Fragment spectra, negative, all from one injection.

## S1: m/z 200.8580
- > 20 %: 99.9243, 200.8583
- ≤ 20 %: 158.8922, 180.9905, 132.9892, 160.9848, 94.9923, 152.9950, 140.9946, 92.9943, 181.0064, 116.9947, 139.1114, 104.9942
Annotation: Reads as inorganic or metal-containing ion. Estimated probability 0.80. Observed at 746 s. Collision energy 40.

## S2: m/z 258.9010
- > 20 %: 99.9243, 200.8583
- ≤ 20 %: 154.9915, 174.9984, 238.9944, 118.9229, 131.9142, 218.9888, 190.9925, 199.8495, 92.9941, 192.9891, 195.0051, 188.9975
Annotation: Reads as inorganic or metal-containing ion. Estimated probability 0.80. Observed at 752 s. Collision energy 40.

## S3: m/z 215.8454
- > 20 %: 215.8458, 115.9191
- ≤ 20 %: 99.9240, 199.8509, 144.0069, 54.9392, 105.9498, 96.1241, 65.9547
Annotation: Reads as inorganic or metal-containing ion. Estimated probability 0.80. Observed at 757 s. Collision energy 40.

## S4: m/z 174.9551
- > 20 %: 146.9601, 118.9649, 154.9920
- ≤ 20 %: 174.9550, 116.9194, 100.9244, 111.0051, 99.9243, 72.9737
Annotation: Reads as inorganic or metal-containing ion. Estimated probability 0.80. Observed at 758 s. Collision energy 40.

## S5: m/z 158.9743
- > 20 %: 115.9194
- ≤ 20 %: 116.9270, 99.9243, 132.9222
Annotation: Reads as inorganic or metal-containing ion. Estimated probability 0.80. Observed at 760 s. Collision energy 40.

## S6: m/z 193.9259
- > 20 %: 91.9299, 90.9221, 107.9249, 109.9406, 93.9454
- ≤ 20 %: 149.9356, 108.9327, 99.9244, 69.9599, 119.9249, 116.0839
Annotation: Reads as inorganic or metal-containing ion. Estimated probability 0.80. Observed at 762 s. Collision energy 40.

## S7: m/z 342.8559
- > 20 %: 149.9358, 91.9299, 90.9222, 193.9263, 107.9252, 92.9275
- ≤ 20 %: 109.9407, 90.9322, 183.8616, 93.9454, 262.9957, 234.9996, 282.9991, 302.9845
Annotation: Reads as inorganic or metal-containing ion. Estimated probability 0.80. Observed at 775 s. Collision energy 40.

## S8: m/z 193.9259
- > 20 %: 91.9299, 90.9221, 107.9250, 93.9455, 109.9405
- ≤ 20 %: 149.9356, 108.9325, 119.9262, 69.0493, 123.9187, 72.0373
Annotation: Reads as inorganic or metal-containing ion. Estimated probability 0.80. Observed at 777 s. Collision energy 40.

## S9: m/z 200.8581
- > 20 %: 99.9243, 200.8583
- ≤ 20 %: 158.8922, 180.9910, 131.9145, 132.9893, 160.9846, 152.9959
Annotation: Reads as inorganic or metal-containing ion. Estimated probability 0.80. Observed at 779 s. Collision energy 40.

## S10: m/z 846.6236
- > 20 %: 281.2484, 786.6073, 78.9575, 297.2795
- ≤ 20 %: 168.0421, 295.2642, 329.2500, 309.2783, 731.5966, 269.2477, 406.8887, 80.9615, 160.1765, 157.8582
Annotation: Lipid PC 37:1 (C45H88NO8P, [M+HCOO]-); chains and positions are not fixed. Observed at 787 s. Collision energy 40.

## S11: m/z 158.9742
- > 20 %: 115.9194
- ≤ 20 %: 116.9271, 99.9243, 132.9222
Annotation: Reads as inorganic or metal-containing ion. Estimated probability 0.80. Observed at 791 s. Collision energy 40.

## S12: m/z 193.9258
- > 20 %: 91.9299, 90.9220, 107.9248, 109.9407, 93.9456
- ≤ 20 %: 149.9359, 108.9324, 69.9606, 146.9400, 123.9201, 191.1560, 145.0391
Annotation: Reads as inorganic or metal-containing ion. Estimated probability 0.80. Observed at 793 s. Collision energy 40.

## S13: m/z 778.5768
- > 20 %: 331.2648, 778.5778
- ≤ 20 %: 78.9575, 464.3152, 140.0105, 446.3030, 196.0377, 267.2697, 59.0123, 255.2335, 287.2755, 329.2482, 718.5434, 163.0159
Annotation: A weak lead: PE O-40:5, C45H82NO7P, [M-H]-. Estimated probability 0.52. Observed at 794 s. Collision energy 40.
Annotated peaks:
- 331.2648 C22H35O2-
- 464.3152 C23H47NO6P-
- 778.5778 C45H81NO7P- precursor

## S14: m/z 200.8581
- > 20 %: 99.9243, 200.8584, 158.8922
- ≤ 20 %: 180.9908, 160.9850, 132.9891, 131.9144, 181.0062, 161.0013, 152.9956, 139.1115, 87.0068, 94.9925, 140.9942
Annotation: Reads as inorganic or metal-containing ion. Estimated probability 0.80. Observed at 795 s. Collision energy 40.

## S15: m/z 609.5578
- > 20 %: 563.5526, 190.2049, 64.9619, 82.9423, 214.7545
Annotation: Tentative composition C37H73N2O4-. Much of the strong signal is not assigned to this ion. Observed at 815 s. Collision energy 40.

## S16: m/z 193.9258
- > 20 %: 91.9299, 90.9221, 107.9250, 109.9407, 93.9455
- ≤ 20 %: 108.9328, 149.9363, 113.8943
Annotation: Reads as inorganic or metal-containing ion. Estimated probability 0.80. Observed at 816 s. Collision energy 40.

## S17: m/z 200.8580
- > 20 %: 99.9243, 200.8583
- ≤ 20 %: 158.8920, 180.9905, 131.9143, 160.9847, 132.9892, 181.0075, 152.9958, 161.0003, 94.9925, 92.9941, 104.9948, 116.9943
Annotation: Reads as inorganic or metal-containing ion. Estimated probability 0.80. Observed at 821 s. Collision energy 40.

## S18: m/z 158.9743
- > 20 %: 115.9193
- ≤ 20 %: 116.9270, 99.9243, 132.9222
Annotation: Reads as inorganic or metal-containing ion. Estimated probability 0.80. Observed at 822 s. Collision energy 40.

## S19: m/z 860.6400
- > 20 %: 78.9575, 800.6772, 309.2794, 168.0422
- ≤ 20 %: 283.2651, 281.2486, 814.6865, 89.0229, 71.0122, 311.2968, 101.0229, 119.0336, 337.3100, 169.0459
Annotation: The ion is C47H91NO10P-. Much of the strong signal is not assigned to this ion. The spectrum may be mixed. Observed at 826 s. Collision energy 40.

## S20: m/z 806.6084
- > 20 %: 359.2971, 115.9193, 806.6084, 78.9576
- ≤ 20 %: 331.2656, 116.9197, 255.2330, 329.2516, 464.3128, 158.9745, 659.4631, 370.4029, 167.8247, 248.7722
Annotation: Tentative composition C47H85NO7P-. The call may need more than this one scan. Observed at 828 s. Collision energy 40.

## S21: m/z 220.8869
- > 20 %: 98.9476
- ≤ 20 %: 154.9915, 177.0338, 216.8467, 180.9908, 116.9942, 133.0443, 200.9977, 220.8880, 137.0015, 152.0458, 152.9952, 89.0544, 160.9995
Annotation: Reads as inorganic or metal-containing ion. Estimated probability 0.80. The spectrum may be mixed. Observed at 835 s. Collision energy 40.

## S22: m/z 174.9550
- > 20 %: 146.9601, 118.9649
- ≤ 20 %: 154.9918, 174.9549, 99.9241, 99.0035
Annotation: Reads as inorganic or metal-containing ion. Estimated probability 0.80. Observed at 840 s. Collision energy 40.

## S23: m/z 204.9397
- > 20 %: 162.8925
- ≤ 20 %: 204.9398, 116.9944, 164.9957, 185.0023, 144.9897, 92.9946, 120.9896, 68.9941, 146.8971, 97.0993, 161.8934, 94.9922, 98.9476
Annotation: Reads as inorganic or metal-containing ion. Estimated probability 0.80. Observed at 846 s. Collision energy 40.

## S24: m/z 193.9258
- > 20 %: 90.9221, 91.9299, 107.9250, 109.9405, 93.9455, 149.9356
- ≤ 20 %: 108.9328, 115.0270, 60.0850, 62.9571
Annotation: Reads as inorganic or metal-containing ion. Estimated probability 0.80. Observed at 849 s. Collision energy 40.

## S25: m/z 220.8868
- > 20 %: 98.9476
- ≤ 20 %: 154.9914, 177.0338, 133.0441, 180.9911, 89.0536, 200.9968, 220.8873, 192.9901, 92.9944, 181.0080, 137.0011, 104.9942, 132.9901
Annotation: Reads as inorganic or metal-containing ion. Estimated probability 0.80. Observed at 852 s. Collision energy 40.

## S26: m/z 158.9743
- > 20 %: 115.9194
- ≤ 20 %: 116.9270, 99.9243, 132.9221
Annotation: Reads as inorganic or metal-containing ion. Estimated probability 0.80. Observed at 853 s. Collision energy 40.

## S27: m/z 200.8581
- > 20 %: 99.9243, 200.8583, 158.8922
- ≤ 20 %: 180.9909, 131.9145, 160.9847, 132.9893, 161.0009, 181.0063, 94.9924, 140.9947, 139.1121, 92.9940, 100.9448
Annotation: Reads as inorganic or metal-containing ion. Estimated probability 0.80. Observed at 853 s. Collision energy 40.

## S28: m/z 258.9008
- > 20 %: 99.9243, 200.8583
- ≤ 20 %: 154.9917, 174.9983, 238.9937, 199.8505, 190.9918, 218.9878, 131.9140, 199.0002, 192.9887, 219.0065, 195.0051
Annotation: Reads as inorganic or metal-containing ion. Estimated probability 0.80. Observed at 857 s. Collision energy 40.

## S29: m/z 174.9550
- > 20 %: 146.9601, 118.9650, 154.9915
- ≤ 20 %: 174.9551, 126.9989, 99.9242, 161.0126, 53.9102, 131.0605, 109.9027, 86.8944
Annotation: Reads as inorganic or metal-containing ion. Estimated probability 0.80. Observed at 857 s. Collision energy 40.

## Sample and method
Organism or sample type: Mus musculus
Instrument: Thermo Q Exactive Plus Orbitrap
Study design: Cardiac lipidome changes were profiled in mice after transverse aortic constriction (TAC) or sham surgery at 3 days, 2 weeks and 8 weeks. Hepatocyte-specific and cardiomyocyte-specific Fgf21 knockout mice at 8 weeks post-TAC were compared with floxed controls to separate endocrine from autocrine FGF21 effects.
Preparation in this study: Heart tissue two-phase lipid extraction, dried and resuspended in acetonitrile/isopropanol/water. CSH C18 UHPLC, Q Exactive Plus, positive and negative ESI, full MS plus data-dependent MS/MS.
Method: negative ion mode, reversed phase C18
Treatment: transverse aortic constriction
Time: 2 weeks post-surgery
Genotype: Fgf21 floxed control (wild type)
Material: heart
Data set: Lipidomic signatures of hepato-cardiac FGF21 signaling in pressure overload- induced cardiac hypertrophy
